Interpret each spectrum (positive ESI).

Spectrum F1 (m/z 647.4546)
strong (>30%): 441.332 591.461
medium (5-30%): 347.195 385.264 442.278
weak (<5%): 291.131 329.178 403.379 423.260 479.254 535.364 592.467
Ion formula C42H64O3P+; adduct and structure open. This scan alone may not settle the call. RT = 63.5 min

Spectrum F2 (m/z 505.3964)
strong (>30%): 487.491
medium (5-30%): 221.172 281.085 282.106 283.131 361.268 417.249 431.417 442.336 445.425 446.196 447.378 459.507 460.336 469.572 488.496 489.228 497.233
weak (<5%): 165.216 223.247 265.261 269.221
Reads as siloxane background ion. This scan alone may not settle the call. Estimated probability 0.93. RT = 63.5 min

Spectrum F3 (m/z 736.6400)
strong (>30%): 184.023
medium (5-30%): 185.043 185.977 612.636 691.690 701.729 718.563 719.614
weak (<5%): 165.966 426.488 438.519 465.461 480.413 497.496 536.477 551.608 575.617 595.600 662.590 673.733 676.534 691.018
Ion formula probably C45H86NO6+. Estimated probability 0.76. RT = 63.3 min.
Assigned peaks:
184.023: C7H6NO5+
185.043: C8H9O5+
719.614: C45H83O6+ loss of NH3

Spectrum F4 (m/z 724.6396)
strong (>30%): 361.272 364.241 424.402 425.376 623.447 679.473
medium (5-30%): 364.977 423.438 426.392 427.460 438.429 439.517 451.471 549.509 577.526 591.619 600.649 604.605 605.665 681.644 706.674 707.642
Ion formula probably C44H86NO6+. This scan alone may not settle the call. RT = 64.3 min

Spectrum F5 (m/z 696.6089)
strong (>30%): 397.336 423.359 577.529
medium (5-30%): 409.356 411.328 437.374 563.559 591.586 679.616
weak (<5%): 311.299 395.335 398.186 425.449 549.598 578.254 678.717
Ion formula C42H82NO6+; adduct and structure open. This scan alone may not settle the call. RT = 64.2 min

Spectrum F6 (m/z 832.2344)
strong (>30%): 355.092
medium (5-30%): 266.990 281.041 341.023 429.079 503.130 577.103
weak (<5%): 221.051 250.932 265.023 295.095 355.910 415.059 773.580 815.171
Reads as siloxane background ion. This scan alone may not settle the call. Estimated probability 0.93. RT = 63.6 min

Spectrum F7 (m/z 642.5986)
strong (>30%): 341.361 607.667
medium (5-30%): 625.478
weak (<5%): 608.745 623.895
Ion formula probably C39H80NO5+. Some main peaks are unassigned, so the spectrum may be mixed. RT = 63.7 min

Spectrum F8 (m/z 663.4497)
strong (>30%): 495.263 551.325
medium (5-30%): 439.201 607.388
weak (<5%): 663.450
[M+H]+ of C42H63O4P, probably Tris(2,4-di-tert-butylphenyl)phosphate, CC(C)(C)c1ccc(OP(=O)(Oc2ccc(C(C)(C)C)cc2C(C)(C)C)Oc2ccc(C(C)(C)C)cc2C(C)(C)C)c(C(C)(C)C)c1. Likely class: Organic phosphoric acids and derivatives. Estimated probability 0.80. RT = 64.1 min.
Possible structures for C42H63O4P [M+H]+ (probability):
Tris(2,4-di-tert-butylphenyl)phosphate, CC(C)(C)c1ccc(OP(=O)(Oc2ccc(C(C)(C)C)cc2C(C)(C)C)Oc2ccc(C(C)(C)C)cc2C(C)(C)C)c(C(C)(C)C)c1 0.80
tris(3,5-ditert-butylphenyl) phosphate, CC(C)(C)c1cc(OP(=O)(Oc2cc(C(C)(C)C)cc(C(C)(C)C)c2)Oc2cc(C(C)(C)C)cc(C(C)(C)C)c2)cc(C(C)(C)C)c1 0.04
other 0.16
Assigned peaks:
439.201: C26H32O4P+
495.263: C30H40O4P+ loss of C12H24
551.325: C34H48O4P+ loss of C8H16
607.388: C38H56O4P+ loss of C4H8
663.450: C42H64O4P+ precursor

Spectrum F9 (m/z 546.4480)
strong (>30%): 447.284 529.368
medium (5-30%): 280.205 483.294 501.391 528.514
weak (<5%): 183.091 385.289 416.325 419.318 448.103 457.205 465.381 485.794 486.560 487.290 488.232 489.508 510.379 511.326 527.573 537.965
Ion formula probably C34H60NO4+. This scan alone may not settle the call. Some main peaks are unassigned, so the spectrum may be mixed. RT = 64.2 min

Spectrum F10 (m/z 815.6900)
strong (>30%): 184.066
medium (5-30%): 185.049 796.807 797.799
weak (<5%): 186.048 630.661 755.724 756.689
Ion formula probably C47H96N2O6P+. This scan alone may not settle the call. RT = 63.6 min

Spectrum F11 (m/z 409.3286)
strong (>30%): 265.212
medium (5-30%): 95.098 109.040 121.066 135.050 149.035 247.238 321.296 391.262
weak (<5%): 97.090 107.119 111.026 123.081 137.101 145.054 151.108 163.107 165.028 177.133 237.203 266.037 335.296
Ion formula C25H45O4+; adduct and structure open. This scan alone may not settle the call. Some main peaks are unassigned, so the spectrum may be mixed. RT = 63.4 min

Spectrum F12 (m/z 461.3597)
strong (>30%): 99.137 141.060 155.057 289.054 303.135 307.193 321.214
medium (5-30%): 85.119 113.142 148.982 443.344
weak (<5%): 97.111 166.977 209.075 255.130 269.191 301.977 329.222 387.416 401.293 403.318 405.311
Ion formula C29H49O4+; adduct and structure open. This scan alone may not settle the call. Some main peaks are unassigned, so the spectrum may be mixed. RT = 64.2 min

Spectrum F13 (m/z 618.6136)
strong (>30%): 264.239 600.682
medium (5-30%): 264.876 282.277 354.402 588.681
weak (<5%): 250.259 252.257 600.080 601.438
Ion formula probably C41H80NO2+. Some main peaks are unassigned, so the spectrum may be mixed. RT = 63.3 min

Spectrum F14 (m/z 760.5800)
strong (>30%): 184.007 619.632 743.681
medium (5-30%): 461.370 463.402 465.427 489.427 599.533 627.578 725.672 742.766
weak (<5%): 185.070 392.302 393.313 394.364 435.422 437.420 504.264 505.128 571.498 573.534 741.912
Ion formula C42H83NO8P+; adduct and structure open. RT = 64.1 min

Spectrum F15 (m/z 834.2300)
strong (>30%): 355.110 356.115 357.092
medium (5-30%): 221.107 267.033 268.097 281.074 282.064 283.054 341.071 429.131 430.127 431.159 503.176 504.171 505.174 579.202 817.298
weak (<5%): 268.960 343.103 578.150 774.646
Reads as siloxane background ion. This scan alone may not settle the call. Estimated probability 0.93. RT = 63.7 min

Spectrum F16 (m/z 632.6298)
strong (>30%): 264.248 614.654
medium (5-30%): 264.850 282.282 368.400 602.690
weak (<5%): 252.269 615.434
Ion formula C42H82NO2+; adduct and structure open. This scan alone may not settle the call. Some main peaks are unassigned, so the spectrum may be mixed. RT = 64.3 min

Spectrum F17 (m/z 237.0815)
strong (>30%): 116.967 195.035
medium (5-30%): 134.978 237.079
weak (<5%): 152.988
Probably not a sample metabolite as such: calcium adduct ion, CaC8H21O3S+. Estimated probability 0.93. RT = 63.3 min

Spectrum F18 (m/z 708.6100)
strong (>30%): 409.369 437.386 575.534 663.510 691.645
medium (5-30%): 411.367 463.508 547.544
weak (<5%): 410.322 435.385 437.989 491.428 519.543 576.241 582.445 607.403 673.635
Ion formula C43H82NO6+; adduct and structure open. Likely class: Glycerolipids. This scan alone may not settle the call. Estimated probability 0.98. RT = 63.3 min.
Assigned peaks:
547.544: C37H71O2+ loss of C6H11NO4
575.534: C38H71O3+ loss of C5H11NO3

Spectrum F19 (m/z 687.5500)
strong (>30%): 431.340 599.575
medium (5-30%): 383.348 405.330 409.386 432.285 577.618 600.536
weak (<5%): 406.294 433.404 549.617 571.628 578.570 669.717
Ion formula C41H76NaO6+; adduct and structure open. This scan alone may not settle the call. RT = 63.3 min

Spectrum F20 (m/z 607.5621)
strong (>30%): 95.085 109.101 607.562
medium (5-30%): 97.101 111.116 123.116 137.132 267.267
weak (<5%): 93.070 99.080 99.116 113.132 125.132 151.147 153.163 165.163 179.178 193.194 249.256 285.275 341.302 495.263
Ion formula C39H75O4+; adduct and structure open. Likely class: Glycerolipids. Estimated probability 1.00. RT = 63.7 min.
Assigned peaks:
95.085: C7H11+
97.101: C7H13+
109.101: C8H13+
111.116: C8H15+
123.116: C9H15+
125.132: C9H17+
137.132: C10H17+
151.147: C11H19+
165.163: C12H21+
249.256: C18H33+
267.267: C18H35O+
607.562: C39H75O4+ precursor

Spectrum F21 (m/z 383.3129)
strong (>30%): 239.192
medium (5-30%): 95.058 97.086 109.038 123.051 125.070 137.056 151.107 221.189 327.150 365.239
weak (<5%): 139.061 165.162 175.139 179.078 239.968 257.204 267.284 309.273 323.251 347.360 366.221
Ion formula C23H43O4+; adduct and structure open. This scan alone may not settle the call. Some main peaks are unassigned, so the spectrum may be mixed. RT = 63.4 min

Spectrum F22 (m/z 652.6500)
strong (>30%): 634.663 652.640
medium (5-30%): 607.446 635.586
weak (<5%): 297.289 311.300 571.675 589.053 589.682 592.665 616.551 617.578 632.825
Reads as inorganic or metal-containing ion. Estimated probability 0.65. RT = 64.4 min

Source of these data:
Sample origin: Mus musculus
Mass spectrometer: LTQ Orbitrap Velos
Method: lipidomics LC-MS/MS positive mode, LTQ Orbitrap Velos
Time: 1 days
Material: lung
Dataset: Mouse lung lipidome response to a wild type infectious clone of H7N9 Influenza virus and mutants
Tags: omics, lipidomics, H7N9
